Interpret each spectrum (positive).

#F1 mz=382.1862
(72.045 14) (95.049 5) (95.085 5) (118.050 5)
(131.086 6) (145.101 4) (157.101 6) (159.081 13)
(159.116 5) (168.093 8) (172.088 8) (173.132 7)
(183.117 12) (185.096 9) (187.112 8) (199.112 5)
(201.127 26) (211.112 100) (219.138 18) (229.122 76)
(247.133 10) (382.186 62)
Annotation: Best ion formula, uncertain: C19H28NO7+. Confidence 0.83. RT 2.2 min.
Assigned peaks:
  72.045 = C3H6NO+
  95.049 = C6H7O+
  95.085 = C7H11+
  118.050 = C4H8NO3+
  131.086 = C10H11+
  145.101 = C11H13+
  157.101 = C12H13+
  159.081 = C11H11O+
  159.116 = C12H15+
  173.132 = C13H17+
  183.117 = C14H15+
  185.096 = C13H13O+
  187.112 = C13H15O+
  199.112 = C14H15O+
  201.127 = C14H17O+
  219.138 = C14H19O2+
  229.122 = C15H17O2+
  247.133 = C15H19O3+
  382.186 = C19H28NO7+ (precursor)

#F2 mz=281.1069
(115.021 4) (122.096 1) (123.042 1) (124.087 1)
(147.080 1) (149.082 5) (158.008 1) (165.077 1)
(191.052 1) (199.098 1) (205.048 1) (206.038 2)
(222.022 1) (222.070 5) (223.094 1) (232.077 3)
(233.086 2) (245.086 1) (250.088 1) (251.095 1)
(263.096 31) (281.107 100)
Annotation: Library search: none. Ranked ion formulas (unconfirmed): C12H17N4O2S+ (score 0.70, explains 81%). The first would be C12H16N4O2S as [M+H]+. If C12H17N4O2S+: fragments: 263.096 C12H15N4OS+, 233.086 C11H13N4S+, 222.070 C10H12N3OS+, 206.038 C9H8N3OS+, 149.082 C7H9N4+, 124.087 C6H10N3+, 115.021 C5H7OS+. Precursor loses H2O to 263.096. RT 2.3 min.

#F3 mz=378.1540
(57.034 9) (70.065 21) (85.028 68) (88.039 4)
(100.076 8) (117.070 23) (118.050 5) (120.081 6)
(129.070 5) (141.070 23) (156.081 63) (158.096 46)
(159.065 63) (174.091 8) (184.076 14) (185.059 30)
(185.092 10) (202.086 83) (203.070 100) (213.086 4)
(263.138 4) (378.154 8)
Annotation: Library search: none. Ranked ion formulas (unconfirmed): C19H24NO7+ (score 0.78, explains 93%). If C19H24NO7+: peaks explained: 203.070 C12H11O3+, 202.086 C12H12NO2+, 185.059 C12H9O2+, 184.076 C12H10NO+, 174.091 C11H12NO+, 159.065 C7H11O4+, 158.096 C11H12N+, 156.081 C11H10N+, 141.070 C11H9+, 129.070 C10H9+, 117.070 C9H9+, 85.028 C4H5O2+, 57.034 C3H5O+. RT 2.3 min.

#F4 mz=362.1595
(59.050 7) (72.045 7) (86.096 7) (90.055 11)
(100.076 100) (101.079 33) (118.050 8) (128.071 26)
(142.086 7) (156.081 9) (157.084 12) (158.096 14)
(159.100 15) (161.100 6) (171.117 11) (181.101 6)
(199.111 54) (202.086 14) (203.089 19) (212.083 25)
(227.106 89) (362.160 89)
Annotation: Best ion formula, uncertain: C19H24NO6+. Confidence 0.85. RT 2.3 min.
Assigned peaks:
  59.050 = C3H7O+
  72.045 = C3H6NO+
  86.096 = C5H12N+
  90.055 = C3H8NO2+
  100.076 = C5H10NO+
  118.050 = C4H8NO3+
  128.071 = C6H10NO2+
  142.086 = C7H12NO2+
  156.081 = C11H10N+
  158.096 = C11H12N+
  171.117 = C13H15+
  181.101 = C14H13+
  199.111 = C14H15O+
  202.086 = C12H12NO2+
  212.083 = C14H12O2+•
  227.106 = C15H15O2+
  362.160 = C19H24NO6+ (precursor)

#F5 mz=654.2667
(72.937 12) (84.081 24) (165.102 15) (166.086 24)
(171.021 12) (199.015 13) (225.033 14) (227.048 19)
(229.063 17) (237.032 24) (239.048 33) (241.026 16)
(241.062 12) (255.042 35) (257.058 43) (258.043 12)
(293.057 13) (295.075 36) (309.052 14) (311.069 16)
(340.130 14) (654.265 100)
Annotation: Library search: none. No confident formula. Small ions: 166.086 C9H12NO2+, 165.102 C9H13N2O+, 84.081 C5H10N+. Possible markers: 84.081 (lysine or pipecolate immonium). RT 2.4 min.

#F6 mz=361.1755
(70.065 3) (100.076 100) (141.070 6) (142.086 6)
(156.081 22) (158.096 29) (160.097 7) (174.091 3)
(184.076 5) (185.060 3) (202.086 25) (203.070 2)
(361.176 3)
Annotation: Best ion formula, uncertain: C19H25N2O5+. Confidence 0.55. RT 2.4 min.
Assigned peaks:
  100.076 = C5H10NO+
  141.070 = C11H9+
  142.086 = C7H12NO2+
  156.081 = C11H10N+
  158.096 = C11H12N+
  160.097 = C7H14NO3+
  184.076 = C12H10NO+
  202.086 = C12H12NO2+
  361.176 = C19H25N2O5+ (precursor)

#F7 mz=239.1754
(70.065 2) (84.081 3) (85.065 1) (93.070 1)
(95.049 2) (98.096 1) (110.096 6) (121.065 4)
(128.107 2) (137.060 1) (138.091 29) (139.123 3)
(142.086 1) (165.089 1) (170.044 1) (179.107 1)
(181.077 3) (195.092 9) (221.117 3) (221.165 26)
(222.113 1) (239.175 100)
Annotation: Best ion formula, uncertain: C13H23N2O2+. Confidence 0.52. RT 2.5 min.
Assigned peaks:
  70.065 = C4H8N+
  84.081 = C5H10N+
  85.065 = C5H9O+
  93.070 = C7H9+
  95.049 = C6H7O+
  98.096 = C6H12N+
  110.096 = C7H12N+
  121.065 = C8H9O+
  128.107 = C7H14NO+
  137.060 = C8H9O2+
  138.091 = C8H12NO+
  139.123 = C8H15N2+
  142.086 = C7H12NO2+
  179.107 = C11H15O2+
  221.165 = C13H21N2O+
  239.175 = C13H23N2O2+ (precursor)

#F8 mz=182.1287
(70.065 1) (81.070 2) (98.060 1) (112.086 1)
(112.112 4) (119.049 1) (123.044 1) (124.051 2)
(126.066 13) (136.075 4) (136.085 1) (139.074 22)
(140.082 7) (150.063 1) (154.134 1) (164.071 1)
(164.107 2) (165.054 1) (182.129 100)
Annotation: Ion C9H16N3O+, likely [M+H]+ of C9H15N3O; structure open. Confidence 0.88. RT 2.5 min.
Assigned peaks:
  70.065 = C4H8N+
  81.070 = C6H9+
  98.060 = C5H8NO+
  112.112 = C7H14N+
  124.051 = C5H6N3O+
  126.066 = C5H8N3O+
  136.075 = C8H10NO+
  139.074 = C6H9N3O+•
  140.082 = C6H10N3O+
  154.134 = C8H16N3+
  182.129 = C9H16N3O+ (precursor)

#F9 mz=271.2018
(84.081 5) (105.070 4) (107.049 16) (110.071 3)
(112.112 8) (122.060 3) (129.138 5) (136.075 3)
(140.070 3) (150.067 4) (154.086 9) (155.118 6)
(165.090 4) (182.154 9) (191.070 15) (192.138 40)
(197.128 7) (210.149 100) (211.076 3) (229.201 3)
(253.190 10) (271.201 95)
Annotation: Best ion formula, uncertain: C14H27N2O3+. Confidence 0.50. RT 2.6 min.
Assigned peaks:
  84.081 = C5H10N+
  107.049 = C7H7O+
  112.112 = C7H14N+
  129.138 = C7H17N2+
  154.086 = C8H12NO2+
  155.118 = C8H15N2O+
  182.154 = C11H20NO+
  192.138 = C12H18NO+
  197.128 = C10H17N2O2+
  210.149 = C12H20NO2+
  253.190 = C14H25N2O2+
  271.201 = C14H27N2O3+ (precursor)

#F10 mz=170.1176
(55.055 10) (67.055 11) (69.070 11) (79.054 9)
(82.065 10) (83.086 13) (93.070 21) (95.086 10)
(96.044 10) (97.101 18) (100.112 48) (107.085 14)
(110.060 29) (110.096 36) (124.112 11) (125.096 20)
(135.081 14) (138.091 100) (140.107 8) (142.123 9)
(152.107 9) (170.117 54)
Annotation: Composition C9H16NO2+; not identified further. A better scan would help confirm this. Confidence 0.96. RT 2.6 min.
Assigned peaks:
  55.055 = C4H7+
  67.055 = C5H7+
  69.070 = C5H9+
  79.054 = C6H7+
  82.065 = C5H8N+
  83.086 = C6H11+
  93.070 = C7H9+
  95.086 = C7H11+
  96.044 = C5H6NO+
  97.101 = C7H13+
  100.112 = C6H14N+
  107.085 = C8H11+
  110.060 = C6H8NO+
  110.096 = C7H12N+
  124.112 = C8H14N+
  125.096 = C8H13O+
  135.081 = C9H11O+
  138.091 = C8H12NO+
  140.107 = C8H14NO+
  142.123 = C8H16NO+
  152.107 = C9H14NO+
  170.117 = C9H16NO2+ (precursor)

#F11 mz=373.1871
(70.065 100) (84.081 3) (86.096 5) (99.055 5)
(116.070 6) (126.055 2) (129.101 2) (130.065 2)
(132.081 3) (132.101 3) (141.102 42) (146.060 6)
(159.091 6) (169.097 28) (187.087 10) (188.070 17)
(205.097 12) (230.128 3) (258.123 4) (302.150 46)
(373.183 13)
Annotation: [M+H]+ of C19H24N4O4; a weak lead is CC(N)C(=O)N1CCCC1C(=O)NC(Cc1c[nH]c2ccccc12)C(=O)O or something close to it. Confidence 0.50. RT 2.6 min.
Ranked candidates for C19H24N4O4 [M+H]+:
  CC(N)C(=O)N1CCCC1C(=O)NC(Cc1c[nH]c2ccccc12)C(=O)O: 50%
  none of these: 50%
Assigned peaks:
  70.065 = C4H8N+
  86.096 = C5H12N+
  99.055 = C4H7N2O+
  116.070 = C5H10NO2+
  141.102 = C7H13N2O+
  146.060 = C9H8NO+
  159.091 = C10H11N2+
  169.097 = C8H13N2O2+
  187.087 = C11H11N2O+
  188.070 = C11H10NO2+
  205.097 = C11H13N2O2+
  258.123 = C14H16N3O2+
  302.150 = C16H20N3O3+
  373.183 = C19H25N4O4+ (precursor)

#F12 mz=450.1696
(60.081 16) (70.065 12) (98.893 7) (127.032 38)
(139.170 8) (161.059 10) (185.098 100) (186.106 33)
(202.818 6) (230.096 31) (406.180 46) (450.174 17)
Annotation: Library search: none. Ranked ion formulas (unconfirmed): C21H28N3O6S+ (score 0.18, explains 79%). Precursor loses CO2 to 406.180. Small ions: 70.065 C4H8N+, 60.081 C3H10N+. RT 2.7 min.

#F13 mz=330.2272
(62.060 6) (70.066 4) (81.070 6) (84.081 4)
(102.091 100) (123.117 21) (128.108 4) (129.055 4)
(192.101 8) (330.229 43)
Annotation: Ion C17H32NO5+, likely [M+H]+ of C17H31NO5; structure open. Confidence 0.87. RT 2.7 min.
Ranked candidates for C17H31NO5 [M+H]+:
  CCOC(=O)CCC(=O)OC1CC(C)(C)N(CCO)C(C)(C)C1 (in silico): 20%
  CCOC(=O)CCC(=O)OC(C)N1C(C)(C)CC(O)CC1(C)C: 3%
  none of these: 77%
Assigned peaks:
  62.060 = C2H8NO+
  70.066 = C4H8N+
  81.070 = C6H9+
  102.091 = C5H12NO+
  123.117 = C9H15+
  128.108 = C7H14NO+
  330.229 = C17H32NO5+ (precursor)

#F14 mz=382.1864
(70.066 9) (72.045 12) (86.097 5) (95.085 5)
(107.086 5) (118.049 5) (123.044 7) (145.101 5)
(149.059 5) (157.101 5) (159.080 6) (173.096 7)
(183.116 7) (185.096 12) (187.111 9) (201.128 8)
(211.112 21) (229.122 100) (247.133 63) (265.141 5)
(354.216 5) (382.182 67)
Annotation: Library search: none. Ranked ion formulas (unconfirmed): C19H28NO7+ (score 0.61, explains 83%). If C19H28NO7+: assigned ions: 247.133 C15H19O3+, 229.122 C15H17O2+, 201.128 C14H17O+, 187.111 C13H15O+, 185.096 C13H13O+, 173.096 C12H13O+, 159.080 C11H11O+, 157.101 C12H13+, 149.059 C9H9O2+, 145.101 C11H13+, 123.044 C7H7O2+, 107.086 C8H11+, 95.085 C7H11+. RT 2.7 min.

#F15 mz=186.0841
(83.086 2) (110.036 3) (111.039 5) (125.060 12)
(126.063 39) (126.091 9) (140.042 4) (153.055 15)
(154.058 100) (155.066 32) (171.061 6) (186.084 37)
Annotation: Composition C9H13O4+; not identified further. The selected precursor is its M+1 isotope peak. RT 2.7 min.

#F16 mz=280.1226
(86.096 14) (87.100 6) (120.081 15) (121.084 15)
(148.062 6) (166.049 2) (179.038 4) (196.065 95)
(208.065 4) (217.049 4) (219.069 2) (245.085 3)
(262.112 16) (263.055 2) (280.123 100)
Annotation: Ion C12H18N5OS+, likely [M+H]+ of C12H17N5OS; structure open. Confidence 0.87. RT 2.7 min.
Ranked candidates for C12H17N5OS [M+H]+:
  CSc1nc(NCC=C(C)CO)c2c(ncn2C)n1: 41%
  CSc1nc(N(C)CC=C(C)CO)c2[nH]cnc2n1 (in silico): 6%
  none of these: 53%
Assigned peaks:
  86.096 = C5H12N+
  120.081 = C8H10N+
  148.062 = C6H6N5+
  179.038 = C7H7N4S+
  196.065 = C7H10N5S+
  208.065 = C8H10N5S+
  262.112 = C12H16N5S+
  280.123 = C12H18N5OS+ (precursor)

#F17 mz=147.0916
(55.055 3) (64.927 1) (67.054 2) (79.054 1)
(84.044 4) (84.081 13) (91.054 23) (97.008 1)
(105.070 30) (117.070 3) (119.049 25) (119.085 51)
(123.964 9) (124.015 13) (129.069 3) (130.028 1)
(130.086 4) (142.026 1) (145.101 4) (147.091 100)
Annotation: Ion C9H11N2+, likely [M+H]+ of C9H10N2; structure open. RT 2.8 min.

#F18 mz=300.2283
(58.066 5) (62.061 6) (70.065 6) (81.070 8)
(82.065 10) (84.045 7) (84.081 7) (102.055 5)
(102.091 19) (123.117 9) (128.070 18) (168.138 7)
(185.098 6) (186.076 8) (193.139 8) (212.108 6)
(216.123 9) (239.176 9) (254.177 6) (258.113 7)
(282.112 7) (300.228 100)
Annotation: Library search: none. Ranked ion formulas (unconfirmed): C15H30N3O3+ (score 0.17, explains 53%). Small ions: 168.138 C10H18NO+, 128.070 C6H10NO2+, 123.117 C9H15+, 102.091 C5H12NO+, 102.055 C4H8NO2+, 84.081 C5H10N+, 84.045 C4H6NO+, 82.065 C5H8N+, 81.070 C6H9+, 70.065 C4H8N+. Possible markers: 84.081 (lysine or pipecolate immonium), 84.045 (glutamate or glutamine fragment), 70.065 (proline immonium). RT 2.8 min.

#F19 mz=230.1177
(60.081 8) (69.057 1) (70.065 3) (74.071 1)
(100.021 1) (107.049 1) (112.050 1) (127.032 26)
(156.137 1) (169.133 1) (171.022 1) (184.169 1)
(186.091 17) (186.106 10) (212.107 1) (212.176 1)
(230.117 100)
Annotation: Composition C14H16NO2+; not identified further. A better scan would help confirm this. RT 2.8 min.

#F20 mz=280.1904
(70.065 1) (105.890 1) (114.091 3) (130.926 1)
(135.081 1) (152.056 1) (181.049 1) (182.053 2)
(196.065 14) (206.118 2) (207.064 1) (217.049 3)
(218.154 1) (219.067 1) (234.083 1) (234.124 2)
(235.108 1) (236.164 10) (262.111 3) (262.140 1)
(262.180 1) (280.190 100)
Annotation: Ion C16H26NO3+, likely [M+H]+ of C16H25NO3; structure open. RT 2.9 min.

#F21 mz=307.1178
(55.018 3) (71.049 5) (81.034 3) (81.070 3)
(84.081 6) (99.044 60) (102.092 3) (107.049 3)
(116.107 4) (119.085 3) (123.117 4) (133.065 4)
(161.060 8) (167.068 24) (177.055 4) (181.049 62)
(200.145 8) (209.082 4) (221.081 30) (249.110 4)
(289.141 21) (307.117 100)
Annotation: Best ion formula, uncertain: C16H19O6+. Confidence 0.61. RT 2.9 min.
Assigned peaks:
  55.018 = C3H3O+
  71.049 = C4H7O+
  81.034 = C5H5O+
  81.070 = C6H9+
  99.044 = C5H7O2+
  107.049 = C7H7O+
  119.085 = C9H11+
  123.117 = C9H15+
  133.065 = C9H9O+
  161.060 = C10H9O2+
  177.055 = C10H9O3+
  181.049 = C9H9O4+
  209.082 = C11H13O4+
  221.081 = C12H13O4+
  307.117 = C16H19O6+ (precursor)

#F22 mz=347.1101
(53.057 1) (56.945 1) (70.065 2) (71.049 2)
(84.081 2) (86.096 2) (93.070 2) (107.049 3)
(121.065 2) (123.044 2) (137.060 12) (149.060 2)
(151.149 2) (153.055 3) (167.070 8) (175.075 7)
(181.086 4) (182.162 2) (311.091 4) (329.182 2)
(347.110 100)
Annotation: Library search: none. No confident formula. Small ions: 153.055 C8H9O3+, 137.060 C8H9O2+, 123.044 C7H7O2+, 121.065 C8H9O+, 107.049 C7H7O+, 93.070 C7H9+, 86.096 C5H12N+, 84.081 C5H10N+, 71.049 C4H7O+, 70.065 C4H8N+. Possible markers: 86.096 (leucine or isoleucine immonium), 84.081 (lysine or pipecolate immonium), 70.065 (proline immonium). RT 3.0 min.

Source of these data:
Source given for the study: environmental samples
Acquired on: Q Exactive
Method: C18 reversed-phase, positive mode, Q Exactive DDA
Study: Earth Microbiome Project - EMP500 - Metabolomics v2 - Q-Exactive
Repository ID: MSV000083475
